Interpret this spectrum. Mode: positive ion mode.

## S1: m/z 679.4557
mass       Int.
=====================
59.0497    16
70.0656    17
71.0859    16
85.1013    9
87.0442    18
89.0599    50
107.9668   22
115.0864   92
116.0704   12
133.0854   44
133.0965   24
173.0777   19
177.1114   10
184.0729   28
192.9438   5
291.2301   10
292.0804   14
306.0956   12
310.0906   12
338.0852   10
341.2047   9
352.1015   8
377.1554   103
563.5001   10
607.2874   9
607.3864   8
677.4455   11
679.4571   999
Fragments with one fitting formula: 133.0965 C5H13N2O2+, 116.0704 C5H10NO2+, 115.0864 C5H11N2O+, 89.0599 C4H9O2+, 87.0442 C4H7O2+, 85.1013 C6H13+, 71.0859 C5H11+, 70.0656 C4H8N+, 59.0497 C3H7O+. Formula: undetermined. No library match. Retention time: 1124 s.

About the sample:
Organism: Nostoc punctiforme
Instrument: Q Exactive
Preparation in this study: Colonies and surrounding agar extracted; analysed by UPLC-MS on a Q Exactive.
Extract: agar surrounding colonies
Strain: ATCC 29133 (PCC 73102)
Genotype: pks2 knockout
Dataset: Nostoc punctiforme ATCC 29133
